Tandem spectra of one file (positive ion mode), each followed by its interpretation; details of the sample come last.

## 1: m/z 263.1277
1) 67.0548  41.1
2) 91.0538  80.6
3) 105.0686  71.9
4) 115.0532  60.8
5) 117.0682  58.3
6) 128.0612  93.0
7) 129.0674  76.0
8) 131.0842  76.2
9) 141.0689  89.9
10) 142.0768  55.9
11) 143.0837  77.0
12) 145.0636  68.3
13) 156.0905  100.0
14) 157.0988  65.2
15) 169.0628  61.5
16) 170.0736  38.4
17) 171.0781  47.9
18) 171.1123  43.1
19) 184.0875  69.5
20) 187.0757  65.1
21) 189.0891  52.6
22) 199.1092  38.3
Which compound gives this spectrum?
C15H19O4+; most likely C15H18O4 as [M+H]+. No structure assigned. Likely class: Prenol lipids. tR 712 s.
Peaks:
199.1092 C14H15O+ loss of CH2O2 + H2O
189.0891 C12H13O2+ loss of C3H6O2
187.0757 C12H11O2+ loss of C3H8O2
171.0781 C12H11O+ loss of C3H8O3
169.0628 C12H9O+ loss of C3H10O3
145.0636 C10H9O+
143.0837 C11H11+
141.0689 C11H9+
117.0682 C9H9+
115.0532 C9H7+
105.0686 C8H9+
91.0538 C7H7+
67.0548 C5H7+

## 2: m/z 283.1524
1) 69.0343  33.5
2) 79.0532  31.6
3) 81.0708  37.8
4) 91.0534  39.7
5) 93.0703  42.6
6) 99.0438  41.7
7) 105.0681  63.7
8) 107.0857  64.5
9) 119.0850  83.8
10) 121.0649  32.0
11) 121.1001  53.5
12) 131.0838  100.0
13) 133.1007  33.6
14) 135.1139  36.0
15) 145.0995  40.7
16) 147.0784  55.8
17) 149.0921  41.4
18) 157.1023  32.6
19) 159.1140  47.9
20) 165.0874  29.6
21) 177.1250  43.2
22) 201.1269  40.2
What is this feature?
[M+H]+ of C15H22O5; probably artemisinin, CC1CCC2C(C)C(=O)OC3OC4(C)CCC1C32OO4 or a near isomer. tR 719 s.
Ranked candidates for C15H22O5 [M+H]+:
artemisinin, CC1CCC2C(C)C(=O)OC3OC4(C)CCC1C32OO4 48%
CC1CCC2C(C)C(=O)OC3C4CC1C23OOC4(C)O 17%
CC1CCC2C(C)C(=O)OC23C2OOC(C)(CCC13)O2 7%
CC1COC2OC3(C)CCC4C(C)C(=O)CC1C24OO3 7%
Artemisinin G, CC(=O)OC1OC(=O)C(C)C2CCC(C)C3CCOC132 5%
something else 16%
Peaks:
201.1269 C14H17O+ loss of CH6O4
177.1250 C12H17O+
147.0784 C10H11O+
121.0649 C8H9O+
119.0850 C9H11+
107.0857 C8H11+
105.0681 C8H9+
99.0438 C5H7O2+
93.0703 C7H9+
91.0534 C7H7+
81.0708 C6H9+
79.0532 C6H7+
69.0343 C4H5O+

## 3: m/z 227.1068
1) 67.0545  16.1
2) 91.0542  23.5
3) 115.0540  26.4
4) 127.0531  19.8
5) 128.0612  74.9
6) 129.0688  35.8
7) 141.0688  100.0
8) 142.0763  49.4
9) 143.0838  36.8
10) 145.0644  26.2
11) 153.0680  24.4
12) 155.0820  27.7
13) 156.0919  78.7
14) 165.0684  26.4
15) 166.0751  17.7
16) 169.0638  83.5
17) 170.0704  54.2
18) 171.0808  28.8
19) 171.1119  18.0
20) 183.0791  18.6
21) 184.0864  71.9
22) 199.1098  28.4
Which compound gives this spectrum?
Ion formula C15H15O2+; adduct and structure open. A better scan would help confirm this. tR 722 s.
Peaks:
199.1098 C14H15O+ loss of CO
183.0791 C13H11O+ loss of C2H4O
171.0808 C12H11O+ loss of C3H4O
169.0638 C12H9O+ loss of C3H6O
165.0684 C13H9+ loss of C2H6O2
153.0680 C12H9+ loss of C3H6O2
145.0644 C10H9O+ loss of C5H6O
143.0838 C11H11+ loss of C4H4O2
141.0688 C11H9+ loss of C4H6O2
127.0531 C10H7+
115.0540 C9H7+
91.0542 C7H7+
67.0545 C5H7+

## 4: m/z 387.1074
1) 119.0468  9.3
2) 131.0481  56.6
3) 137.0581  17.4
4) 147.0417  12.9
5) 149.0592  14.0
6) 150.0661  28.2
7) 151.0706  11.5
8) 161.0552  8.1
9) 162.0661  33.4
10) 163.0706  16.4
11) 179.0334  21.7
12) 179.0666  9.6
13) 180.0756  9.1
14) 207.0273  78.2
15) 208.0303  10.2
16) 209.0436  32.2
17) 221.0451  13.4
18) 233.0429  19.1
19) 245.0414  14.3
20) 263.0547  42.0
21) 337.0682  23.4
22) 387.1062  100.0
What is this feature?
Tentatively Cleomiscosin B, COc1cc(C2Oc3c(c(OC)cc4ccc(=O)oc34)OC2CO)ccc1O or a related isomer (C20H18O8, [M+H]+). Likely class: Coumarinolignans. tR 725 s.
Ranked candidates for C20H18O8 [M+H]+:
Cleomiscosin B, COc1cc(C2Oc3c(c(OC)cc4ccc(=O)oc34)OC2CO)ccc1O 36%
Cleomiscosin A, COc1cc(C2Oc3c(OC)cc4ccc(=O)oc4c3OC2CO)ccc1O 23%
COc1ccc(C2Oc3c(OC)cc4ccc(=O)oc4c3OC2CO)cc1O 6%
something else 35%
Peaks:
387.1062 C20H19O8+ (precursor)
337.0682 C19H13O6+ loss of CH6O2
263.0547 C13H11O6+
245.0414 C13H9O5+
233.0429 C12H9O5+
221.0451 C11H9O5+
209.0436 C10H9O5+
207.0273 C10H7O5+
179.0334 C9H7O4+
149.0592 C9H9O2+
137.0581 C8H9O2+
131.0481 C9H7O+

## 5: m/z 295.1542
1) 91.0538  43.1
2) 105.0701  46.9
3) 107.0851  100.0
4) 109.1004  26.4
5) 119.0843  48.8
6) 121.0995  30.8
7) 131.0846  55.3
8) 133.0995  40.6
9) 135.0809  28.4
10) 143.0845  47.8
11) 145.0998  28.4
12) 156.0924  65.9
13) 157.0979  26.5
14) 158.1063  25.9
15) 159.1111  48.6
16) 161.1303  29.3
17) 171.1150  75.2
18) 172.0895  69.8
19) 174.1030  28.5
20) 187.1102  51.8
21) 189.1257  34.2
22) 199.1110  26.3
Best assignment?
C16H23O5+; most likely C16H22O5 as [M+H]+. No structure assigned. tR 744 s.
Peaks:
199.1110 C14H15O+ loss of C2H8O4
189.1257 C13H17O+
187.1102 C13H15O+
171.1150 C13H15+
161.1303 C12H17+
143.0845 C11H11+
135.0809 C9H11O+
119.0843 C9H11+
109.1004 C8H13+
107.0851 C8H11+
105.0701 C8H9+
91.0538 C7H7+

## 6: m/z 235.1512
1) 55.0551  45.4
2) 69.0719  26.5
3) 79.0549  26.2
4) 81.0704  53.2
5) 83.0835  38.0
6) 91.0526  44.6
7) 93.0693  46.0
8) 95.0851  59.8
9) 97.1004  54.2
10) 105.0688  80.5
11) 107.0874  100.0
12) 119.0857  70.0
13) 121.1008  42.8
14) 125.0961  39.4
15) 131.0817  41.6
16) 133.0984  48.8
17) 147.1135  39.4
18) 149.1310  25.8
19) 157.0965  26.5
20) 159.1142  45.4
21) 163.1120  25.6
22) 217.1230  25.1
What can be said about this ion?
Tentative composition C11H23O5+. The call may need more than this one scan. tR 765 s.
Peaks:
163.1120 C11H15O+ loss of H8O4
125.0961 C8H13O+
119.0857 C9H11+
105.0688 C8H9+
97.1004 C7H13+
95.0851 C7H11+
93.0693 C7H9+
91.0526 C7H7+
81.0704 C6H9+
79.0549 C6H7+
55.0551 C4H7+

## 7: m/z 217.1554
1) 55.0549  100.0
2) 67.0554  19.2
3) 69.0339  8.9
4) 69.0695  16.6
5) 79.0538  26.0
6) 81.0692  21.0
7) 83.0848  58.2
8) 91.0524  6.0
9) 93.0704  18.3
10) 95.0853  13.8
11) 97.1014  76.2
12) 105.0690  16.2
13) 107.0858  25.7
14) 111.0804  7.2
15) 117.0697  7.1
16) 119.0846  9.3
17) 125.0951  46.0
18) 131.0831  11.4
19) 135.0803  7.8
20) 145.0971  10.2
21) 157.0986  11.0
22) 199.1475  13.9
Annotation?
Small ions: 107.0858 C8H11+, 97.1014 C7H13+, 95.0853 C7H11+, 93.0704 C7H9+, 83.0848 C6H11+, 69.0695 C5H9+, 67.0554 C5H7+, 55.0549 C4H7+. Ranked ion formulas (unconfirmed): C10H21N2O3+ (score 0.14, explains 89%); C13H22NaO+ (score 0.11, explains 96%). tR 769 s.

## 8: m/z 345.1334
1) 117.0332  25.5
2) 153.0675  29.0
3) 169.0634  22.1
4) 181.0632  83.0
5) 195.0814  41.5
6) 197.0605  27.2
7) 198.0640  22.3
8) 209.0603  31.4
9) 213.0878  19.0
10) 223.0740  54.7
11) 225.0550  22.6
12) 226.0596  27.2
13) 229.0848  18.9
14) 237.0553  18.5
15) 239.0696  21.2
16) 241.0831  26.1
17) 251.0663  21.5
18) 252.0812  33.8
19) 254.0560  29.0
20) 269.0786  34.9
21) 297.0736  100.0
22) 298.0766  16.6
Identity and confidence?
C19H21O6+; most likely C19H20O6 as [M+H]+. No structure assigned. tR 785 s.
Peaks:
297.0736 C17H13O5+ loss of C2H8O
269.0786 C16H13O4+ loss of C3H8O2
241.0831 C15H13O3+
239.0696 C15H11O3+
229.0848 C14H13O3+
225.0550 C14H9O3+
223.0740 C15H11O2+
209.0603 C14H9O2+
197.0605 C13H9O2+
181.0632 C13H9O+
169.0634 C12H9O+
117.0332 C8H5O+

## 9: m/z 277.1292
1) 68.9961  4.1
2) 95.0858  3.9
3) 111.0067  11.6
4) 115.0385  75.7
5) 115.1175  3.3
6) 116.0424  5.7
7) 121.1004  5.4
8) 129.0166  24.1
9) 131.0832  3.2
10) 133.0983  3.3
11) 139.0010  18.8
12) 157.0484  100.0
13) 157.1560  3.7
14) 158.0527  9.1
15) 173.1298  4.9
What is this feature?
[M+H]+ of C12H20O7; probably Triethyl citrate, CCOC(=O)CC(O)(CC(=O)OCC)C(=O)OCC or a near isomer. tR 802 s.
Ranked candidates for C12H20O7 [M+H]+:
Triethyl citrate, CCOC(=O)CC(O)(CC(=O)OCC)C(=O)OCC 46%
2,5-diethoxy-3-ethoxycarbonyl-5-oxopentanoic acid, CCOC(=O)CC(C(=O)OCC)C(OCC)C(=O)O 5%
CCOC(=O)C1OC(C)(OCC)OC1C(=O)OCC 3%
something else 46%
Peaks:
157.0484 C7H9O4+
129.0166 C5H5O4+
115.0385 C5H7O3+
111.0067 C5H3O3+
68.9961 C3HO2+

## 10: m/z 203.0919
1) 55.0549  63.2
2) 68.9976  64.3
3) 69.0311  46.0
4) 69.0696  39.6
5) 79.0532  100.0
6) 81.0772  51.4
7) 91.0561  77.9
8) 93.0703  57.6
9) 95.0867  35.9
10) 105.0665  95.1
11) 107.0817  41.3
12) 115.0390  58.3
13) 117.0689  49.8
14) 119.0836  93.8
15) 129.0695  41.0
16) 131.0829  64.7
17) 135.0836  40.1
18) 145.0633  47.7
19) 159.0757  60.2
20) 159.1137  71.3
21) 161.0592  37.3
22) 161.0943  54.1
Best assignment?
Small ions: 93.0703 C7H9+, 69.0696 C5H9+, 55.0549 C4H7+. tR 805 s.

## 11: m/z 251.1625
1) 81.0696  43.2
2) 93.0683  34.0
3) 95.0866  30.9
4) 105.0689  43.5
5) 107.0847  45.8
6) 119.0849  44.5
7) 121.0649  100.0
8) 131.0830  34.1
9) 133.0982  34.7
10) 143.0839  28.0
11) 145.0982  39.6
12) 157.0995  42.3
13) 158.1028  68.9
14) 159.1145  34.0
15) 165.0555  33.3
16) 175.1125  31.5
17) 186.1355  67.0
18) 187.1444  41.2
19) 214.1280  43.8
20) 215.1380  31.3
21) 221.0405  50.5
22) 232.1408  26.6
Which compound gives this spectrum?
Ion formula C15H23O3+; adduct and structure open. tR 808 s.

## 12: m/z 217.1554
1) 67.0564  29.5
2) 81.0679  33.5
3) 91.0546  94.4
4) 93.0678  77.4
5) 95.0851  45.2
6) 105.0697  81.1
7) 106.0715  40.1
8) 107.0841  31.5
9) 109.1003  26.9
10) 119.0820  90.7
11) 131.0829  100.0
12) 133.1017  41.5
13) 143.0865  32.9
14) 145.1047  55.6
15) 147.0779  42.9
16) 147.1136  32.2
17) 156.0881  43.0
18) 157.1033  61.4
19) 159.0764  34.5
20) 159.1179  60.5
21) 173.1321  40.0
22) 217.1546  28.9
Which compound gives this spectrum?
Ion formula C15H21O+; adduct and structure open. A better scan would help confirm this. Some main peaks are unassigned, so the spectrum may be mixed. tR 844 s.

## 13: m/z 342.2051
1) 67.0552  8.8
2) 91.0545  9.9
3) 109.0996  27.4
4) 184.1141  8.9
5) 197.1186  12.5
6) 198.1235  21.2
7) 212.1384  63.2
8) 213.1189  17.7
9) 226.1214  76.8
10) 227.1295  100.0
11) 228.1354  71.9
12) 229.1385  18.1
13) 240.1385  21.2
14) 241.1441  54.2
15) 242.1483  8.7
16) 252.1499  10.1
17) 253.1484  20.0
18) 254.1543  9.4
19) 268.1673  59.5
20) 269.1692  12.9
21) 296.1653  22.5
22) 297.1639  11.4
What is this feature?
Tentative composition C21H28NO3+. A better scan would help confirm this. tR 887 s.
Peaks:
296.1653 C19H22NO2+ loss of C2H6O
268.1673 C18H22NO+ loss of C3H6O2
240.1385 C16H18NO+
228.1354 C15H18NO+
226.1214 C15H16NO+
109.0996 C8H13+
91.0545 C7H7+
67.0552 C5H7+

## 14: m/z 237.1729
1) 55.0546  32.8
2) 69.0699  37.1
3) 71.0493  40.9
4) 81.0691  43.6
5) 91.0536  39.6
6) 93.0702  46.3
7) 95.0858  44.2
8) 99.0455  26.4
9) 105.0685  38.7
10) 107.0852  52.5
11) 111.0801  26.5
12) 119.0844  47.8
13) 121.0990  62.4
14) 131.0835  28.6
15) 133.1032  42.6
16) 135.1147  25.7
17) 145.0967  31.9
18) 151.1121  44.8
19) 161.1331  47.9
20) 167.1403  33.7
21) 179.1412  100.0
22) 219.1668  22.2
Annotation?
Unknown. tR 903 s.

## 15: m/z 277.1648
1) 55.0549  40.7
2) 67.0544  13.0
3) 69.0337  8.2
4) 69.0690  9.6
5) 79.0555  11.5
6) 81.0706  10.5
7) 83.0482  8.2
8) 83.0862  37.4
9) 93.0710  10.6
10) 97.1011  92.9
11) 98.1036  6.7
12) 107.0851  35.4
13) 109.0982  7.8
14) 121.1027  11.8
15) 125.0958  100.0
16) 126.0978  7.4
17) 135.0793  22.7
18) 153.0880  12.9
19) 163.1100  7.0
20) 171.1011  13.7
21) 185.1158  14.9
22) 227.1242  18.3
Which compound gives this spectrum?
Mass differences fit C6H12O6 to 97.1011. Ranked ion formulas (unconfirmed): C13H25O6+ (score 0.66, explains 77%); C14H21N4O2+ (score 0.31, explains 77%). If right, neutral C13H24O6, [M+H]+. Under C13H25O6+: fragment formulas: 185.1158 C10H17O3+, 171.1011 C9H15O3+, 163.1100 C11H15O+, 135.0793 C9H11O+, 125.0958 C8H13O+, 107.0851 C8H11+, 97.1011 C7H13+, 93.0710 C7H9+, 83.0862 C6H11+, 83.0482 C5H7O+, 81.0706 C6H9+, 69.0690 C5H9+, 69.0337 C4H5O+, 67.0544 C5H7+, 55.0549 C4H7+. tR 914 s.

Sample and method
Species: Sarcandra hainanensis
Mass spectrometer: 6520B Q-TOF LC/MS
Study design: UPLC-MS/MS profiling of a Sarcandra hainanensis plant extract to discover lindenane sesquiterpenoids. Runs differ only by the precursor m/z range acquired; there is no comparison between experimental groups.
Material: plant extract
Dataset: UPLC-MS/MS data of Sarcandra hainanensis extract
